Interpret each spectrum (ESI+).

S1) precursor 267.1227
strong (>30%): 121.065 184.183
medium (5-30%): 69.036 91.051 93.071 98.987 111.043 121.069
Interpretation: Losses from the precursor: C6H10O4 to 121.065. Low-mass fragments fit 93.071 C7H9+. It comes off at 35 s.

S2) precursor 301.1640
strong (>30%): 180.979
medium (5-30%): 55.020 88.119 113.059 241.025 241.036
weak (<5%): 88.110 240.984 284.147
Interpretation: Tentative composition C15H25O6+. This scan alone may not settle the call. Some main peaks are unassigned, so the spectrum may be mixed. It comes off at 35 s.

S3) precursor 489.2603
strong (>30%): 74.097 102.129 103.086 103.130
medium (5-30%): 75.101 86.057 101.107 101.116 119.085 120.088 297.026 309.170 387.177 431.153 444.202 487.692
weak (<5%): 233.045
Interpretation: Low-mass fragments fit 103.086 C4H11N2O+, 102.129 C6H16N+, 101.107 C5H13N2+, 74.097 C4H12N+. It comes off at 36 s.

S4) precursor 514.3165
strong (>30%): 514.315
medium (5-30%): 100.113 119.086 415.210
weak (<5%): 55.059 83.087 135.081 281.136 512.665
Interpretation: Formula candidates: C30H44NO6+ 0.54. Assuming C30H44NO6+: assigned ions: 415.210 C24H31O6+, 135.081 C9H11O+, 119.086 C9H11+, 100.113 C6H14N+. It comes off at 36 s.

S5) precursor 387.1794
strong (>30%): 105.071 [C8H9+] 387.183 [C22H27O6+ (precursor)]
medium (5-30%): 121.065 [C8H9O+] 267.124 [C14H19O5+]
weak (<5%): 77.040 79.056 93.072 119.051 147.066 [C6H11O4+] 281.105 327.083 369.164
Interpretation: C22H27O6+; most likely C22H26O6 as [M+H]+. No structure assigned. It comes off at 37 s.
Candidates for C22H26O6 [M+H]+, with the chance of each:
- Cc1ccc(C2OC3COC(c4ccc(C)cc4)OC3C(C(O)CO)O2)cc1, p=0.51
- Cc1ccc(C2OCC(C3OC(c4ccc(C)cc4)OC3C(O)CO)O2)cc1, p=0.05
- Cc1ccc(C2OCC(C(O)C(O)C3COC(c4ccc(C)cc4)O3)O2)cc1, p=0.04
- none of these, p=0.40

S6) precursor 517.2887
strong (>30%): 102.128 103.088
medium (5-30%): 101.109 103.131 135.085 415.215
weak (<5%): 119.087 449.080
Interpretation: Low-mass fragments fit 103.088 C4H11N2O+, 102.128 C6H16N+. Formula candidates: C26H42N2NaO7+ 0.08. It comes off at 39 s.

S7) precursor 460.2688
strong (>30%): 119.086 [C9H11+] 415.211 [C24H31O6+] 460.270 [C26H38NO6+ (precursor)]
medium (5-30%): 135.081 [C9H11O+] 281.138 [C15H21O5+]
Interpretation: Tentative composition C26H38NO6+. It comes off at 44 s.

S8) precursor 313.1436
strong (>30%): 91.055 [C7H7+] 149.024 [C8H5O3+] 313.145 [C19H21O4+ (precursor)]
medium (5-30%): 65.041 144.063 205.086 [C12H13O3+] 234.907 239.079
weak (<5%): 121.029 187.032 192.928 268.220
Interpretation: Likely Benzyl butyl phthalate, CCCCOC(=O)c1ccccc1C(=O)OCc1ccccc1 or a close isomer (C19H20O4, [M+H]+). Class: Benzene and substituted derivatives. It comes off at 48 s.
Candidates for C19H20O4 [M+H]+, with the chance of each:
- Benzyl butyl phthalate, CCCCOC(=O)c1ccccc1C(=O)OCc1ccccc1, p=0.44
- none of these, p=0.56

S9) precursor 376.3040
strong (>30%): 376.306 [C20H42NO5+ (precursor)]
medium (5-30%): 142.160 [C9H20N+] 202.180 [C11H24NO2+] 256.966
weak (<5%): 88.112 [C5H14N+] 100.113 [C6H14N+] 109.106 135.118 [C10H15+] 191.175 255.965 257.970 267.232 [C17H31O2+] 293.161 293.209 316.003 334.227 341.236 359.220
Interpretation: Tentative composition C20H42NO5+. This scan alone may not settle the call. It comes off at 50 s.

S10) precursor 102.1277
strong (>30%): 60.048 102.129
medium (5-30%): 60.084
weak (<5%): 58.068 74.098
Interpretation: Tentative composition C6H16N+. It comes off at 50 s.

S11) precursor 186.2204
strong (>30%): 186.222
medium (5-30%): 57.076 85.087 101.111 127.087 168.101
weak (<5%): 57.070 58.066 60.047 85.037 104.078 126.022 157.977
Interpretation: Low-mass fragments fit 57.070 C4H9+. It comes off at 50 s.

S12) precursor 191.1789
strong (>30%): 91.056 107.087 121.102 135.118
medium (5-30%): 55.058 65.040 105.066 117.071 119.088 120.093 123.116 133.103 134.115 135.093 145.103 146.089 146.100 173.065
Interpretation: Ion formula C14H23+; adduct and structure open. This scan alone may not settle the call. It comes off at 51 s.

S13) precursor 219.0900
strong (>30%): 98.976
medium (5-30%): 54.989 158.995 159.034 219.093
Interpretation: Likely metal adduct ion. It comes off at 52 s.

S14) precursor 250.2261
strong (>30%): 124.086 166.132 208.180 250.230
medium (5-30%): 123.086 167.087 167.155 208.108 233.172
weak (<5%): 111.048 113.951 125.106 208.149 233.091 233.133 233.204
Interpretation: Losses from the precursor: C3H6 to 208.180. It comes off at 52 s.

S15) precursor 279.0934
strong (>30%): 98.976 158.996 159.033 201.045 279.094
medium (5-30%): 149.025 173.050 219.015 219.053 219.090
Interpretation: Ion formula C18H16OP+; adduct and structure open. Some main peaks are unassigned, so the spectrum may be mixed. It comes off at 53 s.

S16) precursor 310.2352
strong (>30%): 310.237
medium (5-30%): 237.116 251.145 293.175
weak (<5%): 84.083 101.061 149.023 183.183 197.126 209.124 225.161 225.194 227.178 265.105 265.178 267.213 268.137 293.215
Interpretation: Ion formula C16H33NNaO3+; adduct and structure open. Another ion of the same compound would help confirm this. It comes off at 55 s.

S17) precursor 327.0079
strong (>30%): 98.985 174.992
medium (5-30%): 80.972 162.929 229.102 233.030 250.997 251.010
weak (<5%): 153.076
Interpretation: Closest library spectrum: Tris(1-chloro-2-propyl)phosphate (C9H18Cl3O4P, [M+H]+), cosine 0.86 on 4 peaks; too weak to name it. It comes off at 56 s.

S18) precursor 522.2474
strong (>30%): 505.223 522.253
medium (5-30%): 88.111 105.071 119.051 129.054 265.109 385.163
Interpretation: Losses from the precursor: NH3 to 505.223. Low-mass fragments fit 105.071 C8H9+, 88.111 C5H14N+. Formula candidates: C28H35F3NO5+ 0.20. It comes off at 57 s.

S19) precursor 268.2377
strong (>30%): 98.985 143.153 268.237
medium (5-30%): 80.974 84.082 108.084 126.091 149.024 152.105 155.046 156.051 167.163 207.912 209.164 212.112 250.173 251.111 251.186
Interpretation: Losses from the precursor: C3H9N to 209.164. Low-mass fragments fit 84.082 C5H10N+. It comes off at 58 s.

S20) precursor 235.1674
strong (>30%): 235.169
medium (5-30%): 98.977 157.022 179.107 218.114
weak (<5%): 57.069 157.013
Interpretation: Tentative composition C15H23O2+. This scan alone may not settle the call. It comes off at 61 s.

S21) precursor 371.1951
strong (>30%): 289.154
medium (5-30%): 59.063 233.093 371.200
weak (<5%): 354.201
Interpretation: Formula candidates: C21H27N2O4+ 0.18. It comes off at 62 s.

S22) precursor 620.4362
strong (>30%): 354.275 620.435 [C32H62NO10+ (precursor)]
medium (5-30%): 88.114 603.407 [C32H59O10+]
weak (<5%): 133.087 [C6H13O3+] 165.088 233.194 277.206
Interpretation: [M+NH4]+ of C32H58O10; best candidate, uncertain: Igepal CA, CC(C)(C)CC(C)(C)c1ccc(OCCOCCOCCOCCOCCOCCOCCOCCOCCO)cc1. Class: Benzene and substituted derivatives. This scan alone may not settle the call. It comes off at 62 s.
Candidates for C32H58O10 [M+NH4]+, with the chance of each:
- Igepal CA, CC(C)(C)CC(C)(C)c1ccc(OCCOCCOCCOCCOCCOCCOCCOCCOCCO)cc1, p=0.54
- CCCCCCCCc1ccc(OCCOCCOCCOCCOCCOCCOCCOCCOCCO)cc1, p=0.12
- none of these, p=0.34

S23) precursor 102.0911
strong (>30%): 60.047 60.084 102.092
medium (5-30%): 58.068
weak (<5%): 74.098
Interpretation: Tentative composition C5H12NO+. It comes off at 63 s.

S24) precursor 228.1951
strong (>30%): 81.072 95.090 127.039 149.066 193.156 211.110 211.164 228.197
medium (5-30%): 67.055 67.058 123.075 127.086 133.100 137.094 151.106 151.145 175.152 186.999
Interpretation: Ion formula C13H26NO2+; adduct and structure open. Some main peaks are unassigned, so the spectrum may be mixed. It comes off at 64 s.

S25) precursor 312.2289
strong (>30%): 98.985 [H4O4P+] 155.046 [C4H12O4P+] 211.109 [C8H20O4P+] 267.172 [C12H28O4P+] 312.230 [C14H35NO4P+ (precursor)]
weak (<5%): 80.975
Interpretation: C14H35NO4P+; most likely C14H31O4P as [M+NH4]+. No structure assigned. Class: Organic phosphoric acids and derivatives. It comes off at 64 s.
Candidates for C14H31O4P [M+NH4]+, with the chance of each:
- dibutyl hexyl phosphate, CCCCCCOP(=O)(OCCCC)OCCCC, p=0.11
- butyl ethyl octyl phosphate, CCCCCCCCOP(=O)(OCC)OCCCC, p=0.04
- none of these, p=0.85

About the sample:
Run type: standard
Material: lipid standards
Method: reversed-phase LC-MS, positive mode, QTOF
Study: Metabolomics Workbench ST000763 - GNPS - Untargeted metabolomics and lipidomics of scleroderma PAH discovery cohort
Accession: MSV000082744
